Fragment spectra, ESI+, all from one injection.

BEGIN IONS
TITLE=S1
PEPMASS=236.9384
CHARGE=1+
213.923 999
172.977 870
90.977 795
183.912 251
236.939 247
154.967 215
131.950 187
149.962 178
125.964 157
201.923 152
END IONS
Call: Reads as inorganic or metal-containing ion. Eluted at 297 s.

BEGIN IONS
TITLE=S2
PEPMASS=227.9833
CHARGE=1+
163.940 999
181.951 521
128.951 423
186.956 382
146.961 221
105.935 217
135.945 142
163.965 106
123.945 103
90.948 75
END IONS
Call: Reads as inorganic or metal-containing ion. Eluted at 298 s.

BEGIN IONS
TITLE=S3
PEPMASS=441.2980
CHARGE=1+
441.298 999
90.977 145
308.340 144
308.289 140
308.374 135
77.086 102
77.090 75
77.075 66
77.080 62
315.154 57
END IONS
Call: Tentative composition C26H42NaO4+. This scan alone may not settle the call. Eluted at 298 s.

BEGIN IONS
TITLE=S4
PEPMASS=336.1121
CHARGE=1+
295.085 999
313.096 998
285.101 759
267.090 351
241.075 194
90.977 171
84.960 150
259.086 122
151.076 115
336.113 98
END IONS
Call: Reads as metal adduct ion. Eluted at 312 s.

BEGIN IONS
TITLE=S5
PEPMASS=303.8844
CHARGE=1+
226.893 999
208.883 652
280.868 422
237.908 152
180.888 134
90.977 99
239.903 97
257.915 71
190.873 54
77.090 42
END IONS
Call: Reads as inorganic or metal-containing ion. Eluted at 310 s.

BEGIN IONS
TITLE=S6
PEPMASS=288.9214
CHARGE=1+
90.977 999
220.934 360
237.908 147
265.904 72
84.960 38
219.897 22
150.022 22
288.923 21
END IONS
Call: Reads as inorganic or metal-containing ion. Eluted at 303 s.

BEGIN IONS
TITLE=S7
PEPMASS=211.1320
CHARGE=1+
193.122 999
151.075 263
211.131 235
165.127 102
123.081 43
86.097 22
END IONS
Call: Neutral losses: H2O to 193.122, CH2O2 to 165.127. Small ions: 165.127 C11H17O+. No formula scored well. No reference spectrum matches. Eluted at 302 s.

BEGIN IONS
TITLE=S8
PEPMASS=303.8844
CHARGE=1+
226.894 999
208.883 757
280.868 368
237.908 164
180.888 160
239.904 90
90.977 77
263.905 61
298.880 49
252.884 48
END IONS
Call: Reads as inorganic or metal-containing ion. Eluted at 295 s.

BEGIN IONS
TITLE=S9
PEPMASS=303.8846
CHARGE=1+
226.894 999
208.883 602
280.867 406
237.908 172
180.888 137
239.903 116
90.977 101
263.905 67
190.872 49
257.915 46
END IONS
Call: Reads as inorganic or metal-containing ion. Eluted at 305 s.

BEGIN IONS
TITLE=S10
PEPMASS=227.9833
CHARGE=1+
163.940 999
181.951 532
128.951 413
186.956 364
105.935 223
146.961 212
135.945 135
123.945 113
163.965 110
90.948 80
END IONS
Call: Reads as inorganic or metal-containing ion. Eluted at 303 s.

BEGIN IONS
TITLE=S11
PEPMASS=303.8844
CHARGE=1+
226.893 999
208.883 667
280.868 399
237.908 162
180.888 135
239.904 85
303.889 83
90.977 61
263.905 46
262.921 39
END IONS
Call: Reads as inorganic or metal-containing ion. Eluted at 300 s.

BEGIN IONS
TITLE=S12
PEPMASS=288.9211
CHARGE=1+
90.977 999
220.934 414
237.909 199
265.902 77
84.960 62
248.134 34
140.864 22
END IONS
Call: Reads as inorganic or metal-containing ion. Eluted at 308 s.

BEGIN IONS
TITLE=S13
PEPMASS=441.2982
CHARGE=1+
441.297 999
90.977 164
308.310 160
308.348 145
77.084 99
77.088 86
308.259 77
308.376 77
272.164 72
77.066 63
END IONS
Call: Tentative composition C26H42NaO4+. This scan alone may not settle the call. Eluted at 304 s.

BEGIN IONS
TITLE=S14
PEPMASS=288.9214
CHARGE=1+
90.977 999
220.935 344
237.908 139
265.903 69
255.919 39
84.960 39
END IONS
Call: Reads as inorganic or metal-containing ion. Eluted at 298 s.

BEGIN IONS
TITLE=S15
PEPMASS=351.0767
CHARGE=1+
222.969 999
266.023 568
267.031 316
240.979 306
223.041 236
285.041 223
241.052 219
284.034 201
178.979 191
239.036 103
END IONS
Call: Probably not a sample metabolite as such: iron adduct ion, FeC15H21NO5+. Eluted at 312 s.

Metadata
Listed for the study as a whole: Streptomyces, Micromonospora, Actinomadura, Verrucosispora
MS platform: Q Exactive
Material: bacterial culture crude extract
Method: Q Exactive, C18, positive mode
Extract: ethyl acetate
Medium: medium A1
Time: 7 days
Strain: PTE-048
Study: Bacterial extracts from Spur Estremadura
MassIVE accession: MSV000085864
